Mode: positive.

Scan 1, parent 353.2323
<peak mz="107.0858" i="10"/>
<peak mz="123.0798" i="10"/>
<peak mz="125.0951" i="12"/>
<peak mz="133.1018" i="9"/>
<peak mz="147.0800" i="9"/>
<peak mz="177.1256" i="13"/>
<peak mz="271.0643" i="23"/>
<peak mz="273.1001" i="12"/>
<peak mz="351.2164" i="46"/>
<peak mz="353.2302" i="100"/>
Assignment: Tentative composition C20H33O5+. tR 4.4 min.

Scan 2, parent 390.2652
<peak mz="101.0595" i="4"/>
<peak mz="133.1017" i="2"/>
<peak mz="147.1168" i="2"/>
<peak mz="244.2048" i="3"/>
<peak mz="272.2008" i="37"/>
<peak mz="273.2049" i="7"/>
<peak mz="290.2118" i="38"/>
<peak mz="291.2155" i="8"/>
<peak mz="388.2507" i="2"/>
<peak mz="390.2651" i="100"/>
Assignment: Ion C23H36NO4+, likely [M+H]+ of C23H35NO4; structure open. tR 4.4 min.
Assigned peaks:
- 101.0595: C5H9O2+
- 133.1017: C10H13+
- 147.1168: C11H15+
- 244.2048: C17H26N+
- 272.2008: C18H26NO+
- 290.2118: C18H28NO2+
- 390.2651: precursor

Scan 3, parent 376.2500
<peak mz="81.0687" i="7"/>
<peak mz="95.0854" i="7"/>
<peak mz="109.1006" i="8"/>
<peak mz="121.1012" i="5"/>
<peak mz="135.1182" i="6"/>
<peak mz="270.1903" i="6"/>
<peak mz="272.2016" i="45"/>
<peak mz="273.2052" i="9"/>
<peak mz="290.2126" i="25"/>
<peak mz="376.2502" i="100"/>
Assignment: Tentative composition C22H34NO4+. tR 4.4 min.
Assigned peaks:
- 81.0687: C6H9+
- 95.0854: C7H11+
- 109.1006: C8H13+
- 121.1012: C9H13+
- 135.1182: C10H15+
- 272.2016: C18H26NO+
- 290.2126: C18H28NO2+ (loss of C4H6O2)
- 376.2502: precursor

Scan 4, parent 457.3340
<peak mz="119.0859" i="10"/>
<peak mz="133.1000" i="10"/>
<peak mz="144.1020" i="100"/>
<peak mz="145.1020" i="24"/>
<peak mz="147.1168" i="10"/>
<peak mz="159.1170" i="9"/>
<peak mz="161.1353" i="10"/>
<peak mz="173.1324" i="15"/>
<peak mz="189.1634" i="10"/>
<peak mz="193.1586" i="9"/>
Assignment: Tentative composition C29H45O4+. The call may need more than this one scan. Much of the strong signal is not assigned to this ion. tR 4.5 min.

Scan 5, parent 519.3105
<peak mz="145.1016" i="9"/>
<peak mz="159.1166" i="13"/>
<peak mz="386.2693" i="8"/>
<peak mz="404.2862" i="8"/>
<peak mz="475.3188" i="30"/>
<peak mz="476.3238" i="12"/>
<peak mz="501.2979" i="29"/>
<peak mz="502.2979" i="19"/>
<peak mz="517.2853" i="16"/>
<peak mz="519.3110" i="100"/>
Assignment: Neutral losses: H2O to 501.2979, CO2 to 475.3188. tR 4.5 min.

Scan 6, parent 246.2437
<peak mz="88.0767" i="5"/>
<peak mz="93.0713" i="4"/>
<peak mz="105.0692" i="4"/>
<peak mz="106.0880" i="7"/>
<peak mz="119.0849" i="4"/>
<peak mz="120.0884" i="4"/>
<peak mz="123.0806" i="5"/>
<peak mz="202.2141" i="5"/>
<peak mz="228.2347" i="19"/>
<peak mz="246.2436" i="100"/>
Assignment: Tentative composition C14H32NO2+. A better scan would help confirm this. tR 4.6 min.

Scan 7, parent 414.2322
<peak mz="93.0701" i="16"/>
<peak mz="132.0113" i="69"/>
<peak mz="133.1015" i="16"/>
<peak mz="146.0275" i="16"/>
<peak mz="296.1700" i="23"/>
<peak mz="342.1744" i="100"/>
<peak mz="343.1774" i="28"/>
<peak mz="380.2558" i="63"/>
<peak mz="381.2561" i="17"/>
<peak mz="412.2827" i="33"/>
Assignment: Tentative composition C21H36NO5S+. tR 4.6 min.
Assigned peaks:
- 93.0701: C7H9+
- 132.0113: C4H6NO2S+
- 133.1015: C10H13+
- 146.0275: C5H8NO2S+
- 296.1700: C16H26NO2S+
- 342.1744: C17H28NO4S+ (loss of C4H8O)

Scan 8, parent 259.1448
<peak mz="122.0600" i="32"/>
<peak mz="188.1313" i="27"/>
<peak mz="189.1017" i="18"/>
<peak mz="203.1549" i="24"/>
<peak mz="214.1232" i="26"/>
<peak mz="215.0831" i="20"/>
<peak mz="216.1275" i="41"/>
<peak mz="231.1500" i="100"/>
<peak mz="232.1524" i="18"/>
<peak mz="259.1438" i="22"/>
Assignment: Ion C15H19N2O2+, likely [M+H]+ of C15H18N2O2; structure open. A better scan would help confirm this. tR 4.6 min.
Ranked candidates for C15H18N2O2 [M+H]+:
- CCC1=C(C)C(=O)NC1=Cc1[nH]c(C=O)c(C)c1C (10%)
- something else (90%)
Assigned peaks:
- 122.0600: C7H8NO+
- 189.1017: C11H13N2O+ (loss of C4H6O)
- 203.1549: C13H19N2+ (loss of C2O2)
- 214.1232: C14H16NO+ (loss of CH3NO)
- 215.0831: C12H11N2O2+ (loss of C3H8)
- 231.1500: C14H19N2O+ (loss of CO)
- 259.1438: precursor

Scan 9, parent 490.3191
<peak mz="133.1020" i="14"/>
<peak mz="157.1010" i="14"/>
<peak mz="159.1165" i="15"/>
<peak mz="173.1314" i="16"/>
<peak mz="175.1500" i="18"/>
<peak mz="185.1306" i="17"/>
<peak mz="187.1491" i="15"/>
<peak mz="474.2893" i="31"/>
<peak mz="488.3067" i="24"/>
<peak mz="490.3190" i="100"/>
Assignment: Tentative composition C28H44NO6+. A better scan would help confirm this. tR 4.6 min.
Assigned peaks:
- 133.1020: C10H13+
- 157.1010: C12H13+
- 159.1165: C12H15+
- 173.1314: C13H17+
- 185.1306: C14H17+
- 187.1491: C14H19+
- 490.3190: precursor

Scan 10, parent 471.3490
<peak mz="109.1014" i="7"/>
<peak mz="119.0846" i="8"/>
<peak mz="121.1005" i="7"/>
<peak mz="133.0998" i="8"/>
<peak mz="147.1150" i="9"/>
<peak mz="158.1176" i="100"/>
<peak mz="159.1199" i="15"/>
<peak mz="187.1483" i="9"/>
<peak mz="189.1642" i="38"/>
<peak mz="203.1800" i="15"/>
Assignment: Ion C30H47O4+, likely [M+H]+ of C30H46O4; structure open. Much of the strong signal is not assigned to this ion. tR 4.7 min.

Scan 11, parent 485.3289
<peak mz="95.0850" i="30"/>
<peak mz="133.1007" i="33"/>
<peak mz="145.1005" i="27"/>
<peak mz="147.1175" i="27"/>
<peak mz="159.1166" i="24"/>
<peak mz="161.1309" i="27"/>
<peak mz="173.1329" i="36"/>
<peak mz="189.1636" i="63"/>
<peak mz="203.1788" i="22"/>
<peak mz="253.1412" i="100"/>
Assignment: Candidate ion formulas, none certain: C27H49O5S+ (92% of fragment height); C30H45O5+ (88% of fragment height). tR 4.7 min.

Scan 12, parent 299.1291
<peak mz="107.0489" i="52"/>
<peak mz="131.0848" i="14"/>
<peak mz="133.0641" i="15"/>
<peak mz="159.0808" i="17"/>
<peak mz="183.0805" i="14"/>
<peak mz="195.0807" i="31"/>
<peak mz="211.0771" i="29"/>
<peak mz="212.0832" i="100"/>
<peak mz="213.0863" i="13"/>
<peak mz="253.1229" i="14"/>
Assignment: Candidate ion formulas, none certain: C18H19O4+ (92% of fragment height). Top candidate: [M+H]+ of C18H18O4. Assuming C18H19O4+: fragment formulas: 253.1229 C17H17O2+, 211.0771 C14H11O2+, 195.0807 C14H11O+, 183.0805 C13H11O+, 159.0808 C11H11O+, 133.0641 C9H9O+, 131.0848 C10H11+, 107.0489 C7H7O+. Neutral losses: CH2O2 to 253.1229. tR 4.7 min.

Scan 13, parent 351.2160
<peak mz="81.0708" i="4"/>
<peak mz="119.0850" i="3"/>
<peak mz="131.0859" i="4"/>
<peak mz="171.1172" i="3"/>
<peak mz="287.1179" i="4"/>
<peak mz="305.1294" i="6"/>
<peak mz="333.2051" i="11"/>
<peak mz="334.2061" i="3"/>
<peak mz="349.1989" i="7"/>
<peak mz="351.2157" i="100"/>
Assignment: Tentative composition C20H31O5+. tR 4.8 min.
Assigned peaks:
- 81.0708: C6H9+
- 119.0850: C9H11+
- 131.0859: C10H11+
- 171.1172: C13H15+
- 333.2051: C20H29O4+ (loss of H2O)
- 351.2157: precursor

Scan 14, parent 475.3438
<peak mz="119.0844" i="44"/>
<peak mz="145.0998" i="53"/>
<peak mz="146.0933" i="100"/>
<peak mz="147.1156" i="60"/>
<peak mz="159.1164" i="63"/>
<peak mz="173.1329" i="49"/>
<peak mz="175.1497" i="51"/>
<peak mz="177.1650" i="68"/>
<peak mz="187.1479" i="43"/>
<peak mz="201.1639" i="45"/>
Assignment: Ion C29H47O5+, likely [M+H]+ of C29H46O5; structure open. tR 4.9 min.
Assigned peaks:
- 119.0844: C9H11+
- 145.0998: C11H13+
- 147.1156: C11H15+
- 159.1164: C12H15+
- 173.1329: C13H17+
- 177.1650: C13H21+
- 187.1479: C14H19+
- 201.1639: C15H21+

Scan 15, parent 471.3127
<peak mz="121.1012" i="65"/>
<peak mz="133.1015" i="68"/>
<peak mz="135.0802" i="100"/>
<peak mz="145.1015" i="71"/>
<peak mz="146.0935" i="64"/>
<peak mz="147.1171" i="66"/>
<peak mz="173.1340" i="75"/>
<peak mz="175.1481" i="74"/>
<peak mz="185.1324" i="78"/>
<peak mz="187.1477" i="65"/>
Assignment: Tentative composition C29H43O5+. A better scan would help confirm this. tR 4.9 min.
Assigned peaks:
- 121.1012: C9H13+
- 133.1015: C10H13+
- 135.0802: C9H11O+
- 145.1015: C11H13+
- 147.1171: C11H15+
- 173.1340: C13H17+
- 175.1481: C13H19+
- 185.1324: C14H17+
- 187.1477: C14H19+

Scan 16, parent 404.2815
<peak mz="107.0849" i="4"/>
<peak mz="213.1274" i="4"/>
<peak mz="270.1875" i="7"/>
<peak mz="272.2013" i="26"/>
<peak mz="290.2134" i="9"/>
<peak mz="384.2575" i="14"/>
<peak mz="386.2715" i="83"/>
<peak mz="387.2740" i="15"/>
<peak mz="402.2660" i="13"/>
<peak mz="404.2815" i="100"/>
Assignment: Tentative composition C24H38NO4+. A better scan would help confirm this. tR 4.9 min.
Assigned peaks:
- 107.0849: C8H11+
- 213.1274: C15H17O+
- 270.1875: C18H24NO+
- 272.2013: C18H26NO+
- 290.2134: C18H28NO2+
- 386.2715: C24H36NO3+ (loss of H2O)
- 404.2815: precursor

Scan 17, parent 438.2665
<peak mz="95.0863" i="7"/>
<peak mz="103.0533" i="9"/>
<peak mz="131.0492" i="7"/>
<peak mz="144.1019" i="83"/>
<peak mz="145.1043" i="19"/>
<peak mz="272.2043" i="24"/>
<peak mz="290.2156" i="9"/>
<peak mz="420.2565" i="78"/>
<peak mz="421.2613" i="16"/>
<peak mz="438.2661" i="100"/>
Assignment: Tentative composition C27H36NO4+. A better scan would help confirm this. tR 5.0 min.
Assigned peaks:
- 95.0863: C7H11+
- 103.0533: C8H7+
- 131.0492: C9H7O+
- 144.1019: C7H14NO2+
- 420.2565: C27H34NO3+ (loss of H2O)
- 438.2661: precursor

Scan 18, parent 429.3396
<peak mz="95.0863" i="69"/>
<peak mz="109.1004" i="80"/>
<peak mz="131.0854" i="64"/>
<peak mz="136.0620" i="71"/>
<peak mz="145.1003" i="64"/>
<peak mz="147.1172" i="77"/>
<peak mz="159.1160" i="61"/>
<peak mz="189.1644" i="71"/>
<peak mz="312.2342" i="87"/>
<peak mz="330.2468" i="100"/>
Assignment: Low-mass fragments fit 95.0863 C7H11+. tR 5.0 min.

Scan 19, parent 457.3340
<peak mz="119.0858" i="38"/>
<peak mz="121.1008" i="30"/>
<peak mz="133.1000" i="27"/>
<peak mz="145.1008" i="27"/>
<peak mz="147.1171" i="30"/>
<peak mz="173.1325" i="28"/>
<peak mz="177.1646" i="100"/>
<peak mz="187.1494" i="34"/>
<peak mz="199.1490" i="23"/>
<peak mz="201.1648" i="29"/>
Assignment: Ion C29H45O4+, likely [M+H]+ of C29H44O4; structure open. tR 5.1 min.
Ranked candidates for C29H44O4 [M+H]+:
- CC(C)=CCCC1=C2C(CC3(C)C2CC(O)C2C4(C)CCC(O)C(C)C4CCC23C)OC1=O (6%)
- 30-Norhederagenin, C=C1CCC2(C(=O)O)CCC3(C)C(=CCC4C5(C)CCC(O)C(C)(CO)C5CCC43C)C2C1 (5%)
- something else (89%)
Assigned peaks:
- 119.0858: C9H11+
- 121.1008: C9H13+
- 133.1000: C10H13+
- 145.1008: C11H13+
- 147.1171: C11H15+
- 173.1325: C13H17+
- 177.1646: C13H21+
- 187.1494: C14H19+
- 199.1490: C15H19+
- 201.1648: C15H21+

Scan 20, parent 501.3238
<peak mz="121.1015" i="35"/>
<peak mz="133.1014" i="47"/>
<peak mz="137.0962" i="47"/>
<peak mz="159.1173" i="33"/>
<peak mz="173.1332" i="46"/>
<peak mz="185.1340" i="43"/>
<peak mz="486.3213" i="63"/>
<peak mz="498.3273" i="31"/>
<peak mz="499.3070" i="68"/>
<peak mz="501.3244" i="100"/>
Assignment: Tentative composition C30H45O6+. Another ion of the same compound would help confirm this. tR 5.1 min.
Assigned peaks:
- 121.1015: C9H13+
- 133.1014: C10H13+
- 137.0962: C9H13O+
- 159.1173: C12H15+
- 173.1332: C13H17+
- 185.1340: C14H17+
- 501.3244: precursor

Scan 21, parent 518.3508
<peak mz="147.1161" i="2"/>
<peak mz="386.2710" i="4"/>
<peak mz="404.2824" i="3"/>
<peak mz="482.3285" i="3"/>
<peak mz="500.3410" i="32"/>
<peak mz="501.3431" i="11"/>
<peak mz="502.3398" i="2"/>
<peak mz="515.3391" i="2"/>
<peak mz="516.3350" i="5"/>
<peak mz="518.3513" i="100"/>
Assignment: Tentative composition C30H48NO6+. A better scan would help confirm this. tR 5.1 min.
Assigned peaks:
- 147.1161: C11H15+
- 386.2710: C24H36NO3+
- 404.2824: C24H38NO4+
- 482.3285: C30H44NO4+ (loss of 2 H2O)
- 500.3410: C30H46NO5+ (loss of H2O)
- 518.3513: precursor

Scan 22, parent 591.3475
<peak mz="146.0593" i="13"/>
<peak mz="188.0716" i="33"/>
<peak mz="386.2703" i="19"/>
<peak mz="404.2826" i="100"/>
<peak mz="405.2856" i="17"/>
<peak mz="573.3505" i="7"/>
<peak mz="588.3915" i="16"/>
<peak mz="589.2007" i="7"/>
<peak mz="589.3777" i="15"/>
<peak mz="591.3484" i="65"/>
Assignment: Tentative composition C35H47N2O6+. A better scan would help confirm this. tR 5.2 min.
Assigned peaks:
- 146.0593: C9H8NO+
- 188.0716: C11H10NO2+

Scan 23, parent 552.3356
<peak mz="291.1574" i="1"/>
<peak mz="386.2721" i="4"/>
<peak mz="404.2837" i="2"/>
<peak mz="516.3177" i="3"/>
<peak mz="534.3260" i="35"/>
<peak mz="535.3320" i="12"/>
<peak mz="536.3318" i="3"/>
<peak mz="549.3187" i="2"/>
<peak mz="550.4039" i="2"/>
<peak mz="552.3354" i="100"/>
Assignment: Tentative composition C33H46NO6+. A better scan would help confirm this. tR 5.2 min.

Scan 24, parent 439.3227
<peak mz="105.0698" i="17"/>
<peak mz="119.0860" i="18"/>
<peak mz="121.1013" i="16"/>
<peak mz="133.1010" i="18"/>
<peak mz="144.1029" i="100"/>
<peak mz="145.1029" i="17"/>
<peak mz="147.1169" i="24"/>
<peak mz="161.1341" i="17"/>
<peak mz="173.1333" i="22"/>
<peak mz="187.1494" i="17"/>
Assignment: Low-mass fragments fit 121.1013 C9H13+. tR 5.2 min.

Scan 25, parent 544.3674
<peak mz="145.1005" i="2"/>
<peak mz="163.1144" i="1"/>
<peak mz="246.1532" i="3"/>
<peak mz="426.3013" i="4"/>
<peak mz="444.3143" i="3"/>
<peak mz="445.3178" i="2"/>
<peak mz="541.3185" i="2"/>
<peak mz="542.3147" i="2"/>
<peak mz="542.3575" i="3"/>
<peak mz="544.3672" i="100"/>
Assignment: No annotation. tR 5.2 min.

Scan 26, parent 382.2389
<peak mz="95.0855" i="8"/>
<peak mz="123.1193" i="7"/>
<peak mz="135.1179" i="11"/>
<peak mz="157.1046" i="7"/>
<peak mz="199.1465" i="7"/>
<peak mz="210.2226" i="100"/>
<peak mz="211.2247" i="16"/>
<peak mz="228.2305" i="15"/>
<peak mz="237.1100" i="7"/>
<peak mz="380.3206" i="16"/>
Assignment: Candidate ion formulas, none certain: C21H36NO3S+ (67% of fragment height). Low-mass fragments fit 135.1179 C10H15+. tR 5.5 min.

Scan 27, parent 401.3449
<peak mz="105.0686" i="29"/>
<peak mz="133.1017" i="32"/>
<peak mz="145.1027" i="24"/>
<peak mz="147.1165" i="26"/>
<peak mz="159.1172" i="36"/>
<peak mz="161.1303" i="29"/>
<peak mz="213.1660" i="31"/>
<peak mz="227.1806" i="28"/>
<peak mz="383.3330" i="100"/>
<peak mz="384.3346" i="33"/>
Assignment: Likely 5beta-cholestane-3alpha,7alpha,12alpha,26-tetrol, CC(CO)CCCC(C)C1CCC2C3C(O)CC4CC(O)CCC4(C)C3CC(O)C12C or a close isomer (C27H48O4, [M+H-2H2O]+). A better scan would help confirm this. tR 5.5 min.
Ranked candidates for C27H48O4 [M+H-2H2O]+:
- 5beta-cholestane-3alpha,7alpha,12alpha,26-tetrol, CC(CO)CCCC(C)C1CCC2C3C(O)CC4CC(O)CCC4(C)C3CC(O)C12C (39%)
- Cholestane-3,7,12,25-tetrol, CC(CCCC(C)(C)O)C1CCC2C3C(O)CC4CC(O)CCC4(C)C3CC(O)C12C (3%)
- Cholestane-3,5,6,26-tetrol, CC(CO)CCCC(C)C1CCC2C3CC(O)C4(O)CC(O)CCC4(C)C3CCC12C (3%)
- something else (55%)
Assigned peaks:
- 105.0686: C8H9+
- 133.1017: C10H13+
- 147.1165: C11H15+
- 159.1172: C12H15+
- 161.1303: C12H17+
- 227.1806: C17H23+
- 383.3330: C27H43O+ (loss of H2O)

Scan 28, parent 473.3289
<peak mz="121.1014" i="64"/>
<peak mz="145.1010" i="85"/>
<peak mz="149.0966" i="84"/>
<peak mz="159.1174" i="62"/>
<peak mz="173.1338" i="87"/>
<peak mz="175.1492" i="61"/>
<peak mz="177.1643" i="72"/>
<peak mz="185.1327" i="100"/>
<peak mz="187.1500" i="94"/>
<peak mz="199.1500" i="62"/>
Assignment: Ion C29H45O5+, likely [M+H]+ of C29H44O5; structure open. tR 5.5 min.
Assigned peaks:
- 121.1014: C9H13+
- 145.1010: C11H13+
- 149.0966: C10H13O+
- 159.1174: C12H15+
- 173.1338: C13H17+
- 175.1492: C13H19+
- 177.1643: C13H21+
- 185.1327: C14H17+

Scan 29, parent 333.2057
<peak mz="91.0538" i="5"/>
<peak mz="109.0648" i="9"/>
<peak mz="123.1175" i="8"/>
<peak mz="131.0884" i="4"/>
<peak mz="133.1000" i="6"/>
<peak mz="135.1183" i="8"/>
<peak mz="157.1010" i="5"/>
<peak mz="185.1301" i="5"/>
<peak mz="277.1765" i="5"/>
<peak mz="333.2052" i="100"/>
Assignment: Tentative composition C20H29O4+. tR 5.5 min.
Ranked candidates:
- COC(=O)OC1CCC2C3CCC4=CC(=O)CCC4C3CCC12C as [M+H]+ (4%)
- COC(=O)C(=CCC1C(=O)CCC2C(C)(C)C(O)CCC12C)C1CO1 as [M+H-H2O]+ (4%)
- O=C1C=C2CCC3C(CCC4(CO)C(C(=O)CO)CCC34)C2CC1 as [M+H]+ (3%)
- something else (89%)
Assigned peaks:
- 91.0538: C7H7+
- 109.0648: C7H9O+
- 123.1175: C9H15+
- 133.1000: C10H13+
- 135.1183: C10H15+
- 157.1010: C12H13+
- 185.1301: C14H17+
- 277.1765: C17H25O3+ (loss of C3H4O)
- 333.2052: precursor

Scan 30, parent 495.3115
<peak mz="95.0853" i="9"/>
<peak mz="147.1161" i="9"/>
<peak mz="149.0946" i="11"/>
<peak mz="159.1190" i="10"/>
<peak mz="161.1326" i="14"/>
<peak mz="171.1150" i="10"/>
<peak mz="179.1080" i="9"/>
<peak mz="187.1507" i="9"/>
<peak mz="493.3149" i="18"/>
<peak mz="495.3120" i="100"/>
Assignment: Tentative composition C29H44NaO5+. Another ion of the same compound would help confirm this. tR 5.6 min.
Assigned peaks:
- 95.0853: C7H11+
- 147.1161: C11H15+
- 161.1326: C12H17+
- 179.1080: C11H15O2+
- 495.3120: precursor

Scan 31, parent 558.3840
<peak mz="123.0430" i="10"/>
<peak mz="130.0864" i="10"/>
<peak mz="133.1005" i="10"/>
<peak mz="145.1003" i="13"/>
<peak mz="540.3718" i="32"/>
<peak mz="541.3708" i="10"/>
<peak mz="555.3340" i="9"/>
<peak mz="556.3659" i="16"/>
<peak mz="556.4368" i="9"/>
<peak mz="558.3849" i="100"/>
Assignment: Candidate ion formulas, none certain: C33H52NO6+ (64% of fragment height). Neutral losses: H2O to 540.3718. tR 5.6 min.

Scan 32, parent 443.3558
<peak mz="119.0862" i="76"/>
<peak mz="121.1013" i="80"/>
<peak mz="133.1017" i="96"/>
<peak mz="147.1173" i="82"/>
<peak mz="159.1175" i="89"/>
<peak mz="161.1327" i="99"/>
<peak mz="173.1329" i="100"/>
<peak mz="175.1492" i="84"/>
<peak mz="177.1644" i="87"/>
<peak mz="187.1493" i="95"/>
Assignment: Ion C29H47O3+, likely [M+H]+ of C29H46O3; structure open. A better scan would help confirm this. tR 5.7 min.
Assigned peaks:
- 119.0862: C9H11+
- 121.1013: C9H13+
- 133.1017: C10H13+
- 147.1173: C11H15+
- 159.1175: C12H15+
- 161.1327: C12H17+
- 173.1329: C13H17+
- 175.1492: C13H19+
- 177.1644: C13H21+
- 187.1493: C14H19+

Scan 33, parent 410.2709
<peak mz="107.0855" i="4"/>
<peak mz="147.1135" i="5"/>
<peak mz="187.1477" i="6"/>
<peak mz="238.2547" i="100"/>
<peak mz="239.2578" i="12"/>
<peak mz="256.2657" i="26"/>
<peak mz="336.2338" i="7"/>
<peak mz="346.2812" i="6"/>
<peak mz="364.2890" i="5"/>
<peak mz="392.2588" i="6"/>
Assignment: Ion C19H41NO6P+, likely [M+H]+ of C19H40NO6P; structure open. A better scan would help confirm this. tR 6.0 min.
Assigned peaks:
- 107.0855: C8H11+
- 187.1477: C14H19+
- 238.2547: C16H32N+
- 392.2588: C19H39NO5P+ (loss of H2O)

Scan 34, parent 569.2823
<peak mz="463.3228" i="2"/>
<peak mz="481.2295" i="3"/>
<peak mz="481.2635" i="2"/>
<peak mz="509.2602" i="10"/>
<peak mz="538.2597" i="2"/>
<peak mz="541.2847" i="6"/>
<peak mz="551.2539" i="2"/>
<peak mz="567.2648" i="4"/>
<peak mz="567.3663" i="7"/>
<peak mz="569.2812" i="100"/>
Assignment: Neutral losses: CO to 541.2847, C2H4O2 to 509.2602. tR 6.0 min.

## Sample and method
Sample origin: Ceratotherium simum simum
MS platform: maXis
Preparation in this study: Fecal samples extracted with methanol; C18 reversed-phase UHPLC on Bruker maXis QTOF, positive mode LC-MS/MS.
Material: feces
Method: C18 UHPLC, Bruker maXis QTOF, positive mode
Extract: methanol
Title: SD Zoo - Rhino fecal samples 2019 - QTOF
